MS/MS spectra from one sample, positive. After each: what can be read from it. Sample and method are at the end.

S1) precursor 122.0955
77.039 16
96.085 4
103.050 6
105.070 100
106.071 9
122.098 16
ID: Best ion formula, uncertain: C8H12N+. A better scan would help confirm this. Elutes at 1.3 min.
Annotated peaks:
77.039 C6H5+
105.070 C8H9+

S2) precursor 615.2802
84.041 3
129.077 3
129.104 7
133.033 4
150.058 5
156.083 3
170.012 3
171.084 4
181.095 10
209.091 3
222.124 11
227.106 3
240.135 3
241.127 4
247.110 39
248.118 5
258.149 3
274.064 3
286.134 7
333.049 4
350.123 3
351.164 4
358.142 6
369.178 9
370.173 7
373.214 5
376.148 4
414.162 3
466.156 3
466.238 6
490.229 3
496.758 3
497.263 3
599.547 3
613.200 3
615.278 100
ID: C26H43N6O9S+; most likely C26H42N6O9S as [M+H]+. No structure assigned. A better scan would help confirm this. Elutes at 1.4 min.
Annotated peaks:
129.077 C4H9N4O+
150.058 C5H12NO2S+
156.083 C8H14NS+
209.091 C10H13N2O3+
222.124 C11H16N3O2+
258.149 C16H20NO2+
466.238 C23H36N3O5S+
615.278 C26H43N6O9S+ precursor

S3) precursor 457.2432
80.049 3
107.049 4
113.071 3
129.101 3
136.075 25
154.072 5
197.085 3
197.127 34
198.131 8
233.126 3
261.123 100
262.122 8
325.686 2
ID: [M+H]+ of C24H32N4O5; a weak lead is Mabetailiamide, CC(C)C1NC(=O)C2CCCN2C(=O)C(Cc2ccc(O)cc2)NC(=O)C2CCCN2C1=O or something close to it. Elutes at 1.5 min.
Structure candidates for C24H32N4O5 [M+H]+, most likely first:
Mabetailiamide, CC(C)C1NC(=O)C2CCCN2C(=O)C(Cc2ccc(O)cc2)NC(=O)C2CCCN2C1=O: 57%
other: 43%
Annotated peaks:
136.075 C8H10NO+
197.127 C10H17N2O2+
261.123 C14H17N2O3+
262.122 C18H16NO+

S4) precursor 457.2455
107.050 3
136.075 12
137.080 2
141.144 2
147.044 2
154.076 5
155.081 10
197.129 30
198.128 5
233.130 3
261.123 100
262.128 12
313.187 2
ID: [M+H]+ of C24H32N4O5; a weak lead is Mabetailiamide, CC(C)C1NC(=O)C2CCCN2C(=O)C(Cc2ccc(O)cc2)NC(=O)C2CCCN2C1=O or something close to it. Elutes at 1.5 min.
Structure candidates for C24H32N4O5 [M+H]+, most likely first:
Mabetailiamide, CC(C)C1NC(=O)C2CCCN2C(=O)C(Cc2ccc(O)cc2)NC(=O)C2CCCN2C1=O: 58%
other: 42%
Annotated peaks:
136.075 C8H10NO+
155.081 C7H11N2O2+
197.129 C10H17N2O2+
198.128 C14H16N+
261.123 C14H17N2O3+

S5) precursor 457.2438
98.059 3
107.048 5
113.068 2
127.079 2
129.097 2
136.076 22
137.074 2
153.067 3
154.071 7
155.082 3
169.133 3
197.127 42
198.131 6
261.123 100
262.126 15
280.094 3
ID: [M+H]+ of C24H32N4O5; a weak lead is Mabetailiamide, CC(C)C1NC(=O)C2CCCN2C(=O)C(Cc2ccc(O)cc2)NC(=O)C2CCCN2C1=O or something close to it. Elutes at 1.5 min.
Structure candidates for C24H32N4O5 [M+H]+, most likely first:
Mabetailiamide, CC(C)C1NC(=O)C2CCCN2C(=O)C(Cc2ccc(O)cc2)NC(=O)C2CCCN2C1=O: 58%
other: 42%
Annotated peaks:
107.048 C7H7O+
136.076 C8H10NO+
154.071 C4H12NO5+
197.127 C10H17N2O2+
261.123 C14H17N2O3+

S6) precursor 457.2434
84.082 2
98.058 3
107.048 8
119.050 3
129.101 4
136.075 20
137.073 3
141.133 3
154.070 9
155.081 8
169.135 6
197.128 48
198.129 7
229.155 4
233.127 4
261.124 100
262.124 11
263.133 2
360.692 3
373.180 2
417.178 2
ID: [M+H]+ of C24H32N4O5; a weak lead is Mabetailiamide, CC(C)C1NC(=O)C2CCCN2C(=O)C(Cc2ccc(O)cc2)NC(=O)C2CCCN2C1=O or something close to it. Elutes at 1.5 min.
Structure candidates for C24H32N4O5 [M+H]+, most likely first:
Mabetailiamide, CC(C)C1NC(=O)C2CCCN2C(=O)C(Cc2ccc(O)cc2)NC(=O)C2CCCN2C1=O: 58%
other: 42%
Annotated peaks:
107.048 C7H7O+
129.101 C6H13N2O+
136.075 C8H10NO+
154.070 C4H12NO5+
155.081 C7H11N2O2+
197.128 C10H17N2O2+
261.124 C14H17N2O3+
262.124 C18H16NO+

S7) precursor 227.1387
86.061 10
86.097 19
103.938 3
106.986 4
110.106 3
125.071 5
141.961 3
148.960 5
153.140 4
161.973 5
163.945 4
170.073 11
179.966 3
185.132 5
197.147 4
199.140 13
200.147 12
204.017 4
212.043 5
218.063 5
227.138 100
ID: C11H19N2O3+; most likely C11H18N2O3 as [M+H]+. No structure assigned. Elutes at 1.5 min.

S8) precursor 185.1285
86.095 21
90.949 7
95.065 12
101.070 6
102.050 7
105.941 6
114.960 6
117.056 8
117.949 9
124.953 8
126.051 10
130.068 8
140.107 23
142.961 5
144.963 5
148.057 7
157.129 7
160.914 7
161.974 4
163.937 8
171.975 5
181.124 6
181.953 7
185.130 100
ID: C9H17N2O2+; most likely C9H16N2O2 as [M+H]+. No structure assigned. Elutes at 1.5 min.

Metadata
Organism listed for the study: Homo sapiens
Acquired on: maXis
Extract: SPE, 100% methanol elution
Setting: anaerobic
Strain: Propionibacterium acnes HL030PA1
Material: culture supernatant
Medium: reinforced clostridial medium
Method: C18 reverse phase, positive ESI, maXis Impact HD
Project: HMP cultures full set
Tags: bacteria, cultures, gut
Repository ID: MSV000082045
